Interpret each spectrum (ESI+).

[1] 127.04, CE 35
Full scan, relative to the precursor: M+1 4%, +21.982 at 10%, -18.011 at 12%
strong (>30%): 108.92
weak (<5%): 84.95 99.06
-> Best ion formula, uncertain: C6H7O3+. This spectrum alone may not be enough to confirm it. Eluted at 1404 s.

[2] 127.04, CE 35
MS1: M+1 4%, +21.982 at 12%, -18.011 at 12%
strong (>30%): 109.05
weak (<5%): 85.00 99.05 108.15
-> Best ion formula, uncertain: C6H7O3+. This spectrum alone may not be enough to confirm it. Eluted at 1406 s.

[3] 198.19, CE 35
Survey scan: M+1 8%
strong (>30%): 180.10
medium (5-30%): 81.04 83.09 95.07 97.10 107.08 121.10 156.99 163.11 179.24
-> Best ion formula, uncertain: C12H24NO+. This spectrum alone may not be enough to confirm it. Eluted at 1406 s.

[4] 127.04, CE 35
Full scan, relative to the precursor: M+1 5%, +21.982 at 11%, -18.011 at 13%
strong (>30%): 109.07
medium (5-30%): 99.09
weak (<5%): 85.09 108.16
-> Best ion formula, uncertain: C6H7O3+. This spectrum alone may not be enough to confirm it. Eluted at 1407 s.

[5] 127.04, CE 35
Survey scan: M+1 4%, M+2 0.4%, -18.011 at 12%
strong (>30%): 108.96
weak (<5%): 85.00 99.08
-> Best ion formula, uncertain: C6H7O3+. This spectrum alone may not be enough to confirm it. Eluted at 1408 s.

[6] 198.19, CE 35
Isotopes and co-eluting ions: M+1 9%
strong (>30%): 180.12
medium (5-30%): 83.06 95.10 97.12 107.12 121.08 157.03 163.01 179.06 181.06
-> Best ion formula, uncertain: C12H24NO+. This spectrum alone may not be enough to confirm it. Eluted at 1408 s.

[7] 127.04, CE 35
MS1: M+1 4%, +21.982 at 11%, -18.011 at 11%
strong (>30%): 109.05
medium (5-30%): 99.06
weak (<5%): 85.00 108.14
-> Best ion formula, uncertain: C6H7O3+. This spectrum alone may not be enough to confirm it. Eluted at 1409 s.

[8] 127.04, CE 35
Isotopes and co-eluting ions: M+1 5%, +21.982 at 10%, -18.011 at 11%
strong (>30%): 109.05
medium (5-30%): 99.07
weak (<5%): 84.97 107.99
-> Best ion formula, uncertain: C6H7O3+. This spectrum alone may not be enough to confirm it. Eluted at 1410 s.

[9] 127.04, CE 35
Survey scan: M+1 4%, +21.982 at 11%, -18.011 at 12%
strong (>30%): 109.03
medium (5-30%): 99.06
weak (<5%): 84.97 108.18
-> Best ion formula, uncertain: C6H7O3+. This spectrum alone may not be enough to confirm it. Confidence 0.69. Eluted at 1411 s.

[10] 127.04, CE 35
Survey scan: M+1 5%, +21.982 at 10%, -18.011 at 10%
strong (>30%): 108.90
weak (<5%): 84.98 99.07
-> Best ion formula, uncertain: C6H7O3+. This spectrum alone may not be enough to confirm it. Eluted at 1413 s.

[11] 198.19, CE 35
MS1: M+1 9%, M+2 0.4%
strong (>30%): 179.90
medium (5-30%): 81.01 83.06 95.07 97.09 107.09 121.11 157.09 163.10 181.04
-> Best ion formula, uncertain: C12H24NO+. This spectrum alone may not be enough to confirm it. Eluted at 1413 s.

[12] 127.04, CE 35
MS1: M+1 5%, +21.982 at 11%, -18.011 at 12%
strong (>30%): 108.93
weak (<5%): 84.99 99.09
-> Best ion formula, uncertain: C6H7O3+. This spectrum alone may not be enough to confirm it. Eluted at 1414 s.

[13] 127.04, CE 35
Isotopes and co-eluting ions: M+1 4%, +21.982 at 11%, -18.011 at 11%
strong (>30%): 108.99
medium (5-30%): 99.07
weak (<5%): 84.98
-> Best ion formula, uncertain: C6H7O3+. This spectrum alone may not be enough to confirm it. Eluted at 1415 s.

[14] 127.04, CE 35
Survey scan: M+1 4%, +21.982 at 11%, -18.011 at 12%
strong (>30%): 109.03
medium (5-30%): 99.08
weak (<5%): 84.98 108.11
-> Best ion formula, uncertain: C6H7O3+. This spectrum alone may not be enough to confirm it. Confidence 0.69. Eluted at 1416 s.

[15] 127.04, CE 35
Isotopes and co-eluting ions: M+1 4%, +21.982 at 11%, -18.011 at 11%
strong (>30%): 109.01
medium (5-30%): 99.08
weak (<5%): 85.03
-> Best ion formula, uncertain: C6H7O3+. This spectrum alone may not be enough to confirm it. Eluted at 1417 s.

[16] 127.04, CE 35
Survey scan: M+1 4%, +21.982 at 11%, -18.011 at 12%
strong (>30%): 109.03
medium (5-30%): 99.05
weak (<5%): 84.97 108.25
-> Best ion formula, uncertain: C6H7O3+. This spectrum alone may not be enough to confirm it. Eluted at 1418 s.

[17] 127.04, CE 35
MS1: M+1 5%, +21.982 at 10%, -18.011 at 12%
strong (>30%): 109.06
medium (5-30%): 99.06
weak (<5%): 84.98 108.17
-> Best ion formula, uncertain: C6H7O3+. This spectrum alone may not be enough to confirm it. Eluted at 1419 s.

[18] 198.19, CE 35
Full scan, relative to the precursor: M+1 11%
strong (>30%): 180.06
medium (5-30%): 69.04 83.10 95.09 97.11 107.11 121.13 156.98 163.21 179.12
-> Best ion formula, uncertain: C12H24NO+. This spectrum alone may not be enough to confirm it. Eluted at 1420 s.

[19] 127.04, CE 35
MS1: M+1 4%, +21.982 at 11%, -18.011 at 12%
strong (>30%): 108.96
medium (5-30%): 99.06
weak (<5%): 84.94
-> Best ion formula, uncertain: C6H7O3+. This spectrum alone may not be enough to confirm it. Eluted at 1421 s.

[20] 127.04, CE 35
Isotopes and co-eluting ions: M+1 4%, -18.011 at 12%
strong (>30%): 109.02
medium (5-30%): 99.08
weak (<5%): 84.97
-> Best ion formula, uncertain: C6H7O3+. This spectrum alone may not be enough to confirm it. Eluted at 1422 s.

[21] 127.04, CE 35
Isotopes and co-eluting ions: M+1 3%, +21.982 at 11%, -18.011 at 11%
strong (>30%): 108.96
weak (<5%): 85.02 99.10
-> Best ion formula, uncertain: C6H7O3+. This spectrum alone may not be enough to confirm it. Eluted at 1423 s.

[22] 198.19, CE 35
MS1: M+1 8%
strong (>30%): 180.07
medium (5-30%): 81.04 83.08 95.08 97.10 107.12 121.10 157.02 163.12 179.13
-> Best ion formula, uncertain: C12H24NO+. This spectrum alone may not be enough to confirm it. Eluted at 1423 s.

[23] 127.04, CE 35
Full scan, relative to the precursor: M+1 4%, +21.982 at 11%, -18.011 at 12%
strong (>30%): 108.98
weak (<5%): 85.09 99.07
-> Best ion formula, uncertain: C6H7O3+. This spectrum alone may not be enough to confirm it. Eluted at 1425 s.

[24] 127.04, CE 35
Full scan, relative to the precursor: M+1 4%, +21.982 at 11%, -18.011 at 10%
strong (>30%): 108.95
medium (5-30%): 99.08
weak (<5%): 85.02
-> Best ion formula, uncertain: C6H7O3+. This spectrum alone may not be enough to confirm it. Eluted at 1426 s.

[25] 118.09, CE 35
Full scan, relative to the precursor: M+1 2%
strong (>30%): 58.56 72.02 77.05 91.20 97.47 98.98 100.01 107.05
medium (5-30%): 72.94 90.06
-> Best ion formula, uncertain: C5H12NO2+. This spectrum alone may not be enough to confirm it. Eluted at 1427 s.

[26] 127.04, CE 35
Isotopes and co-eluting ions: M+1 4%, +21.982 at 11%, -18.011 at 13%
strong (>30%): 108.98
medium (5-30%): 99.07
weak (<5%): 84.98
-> Best ion formula, uncertain: C6H7O3+. This spectrum alone may not be enough to confirm it. Eluted at 1427 s.

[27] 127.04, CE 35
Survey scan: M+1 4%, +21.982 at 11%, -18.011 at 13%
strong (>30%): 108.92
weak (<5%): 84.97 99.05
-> Best ion formula, uncertain: C6H7O3+. This spectrum alone may not be enough to confirm it. Eluted at 1429 s.

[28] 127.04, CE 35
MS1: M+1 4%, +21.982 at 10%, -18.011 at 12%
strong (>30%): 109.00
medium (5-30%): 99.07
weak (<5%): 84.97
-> Best ion formula, uncertain: C6H7O3+. This spectrum alone may not be enough to confirm it. Eluted at 1430 s.

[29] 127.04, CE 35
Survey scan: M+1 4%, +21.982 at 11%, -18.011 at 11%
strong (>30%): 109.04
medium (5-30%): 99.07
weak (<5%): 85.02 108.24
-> Best ion formula, uncertain: C6H7O3+. This spectrum alone may not be enough to confirm it. Eluted at 1431 s.

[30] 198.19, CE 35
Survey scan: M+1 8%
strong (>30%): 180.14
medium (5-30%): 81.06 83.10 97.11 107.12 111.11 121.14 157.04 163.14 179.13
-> Best ion formula, uncertain: C12H24NO+. This spectrum alone may not be enough to confirm it. Eluted at 1431 s.

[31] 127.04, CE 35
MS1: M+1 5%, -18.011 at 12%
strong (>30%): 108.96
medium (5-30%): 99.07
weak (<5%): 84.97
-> Best ion formula, uncertain: C6H7O3+. This spectrum alone may not be enough to confirm it. Eluted at 1432 s.

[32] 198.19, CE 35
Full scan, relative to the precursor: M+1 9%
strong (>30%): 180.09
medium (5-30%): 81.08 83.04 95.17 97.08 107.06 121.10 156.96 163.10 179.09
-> Best ion formula, uncertain: C12H24NO+. This spectrum alone may not be enough to confirm it. Eluted at 1432 s.

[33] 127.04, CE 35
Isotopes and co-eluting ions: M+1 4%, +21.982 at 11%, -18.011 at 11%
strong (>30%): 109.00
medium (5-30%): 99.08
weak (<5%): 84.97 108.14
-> Best ion formula, uncertain: C6H7O3+. This spectrum alone may not be enough to confirm it. Eluted at 1433 s.

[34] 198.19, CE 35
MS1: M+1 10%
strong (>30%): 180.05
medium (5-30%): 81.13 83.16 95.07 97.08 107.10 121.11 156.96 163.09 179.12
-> Best ion formula, uncertain: C12H24NO+. This spectrum alone may not be enough to confirm it. Eluted at 1433 s.
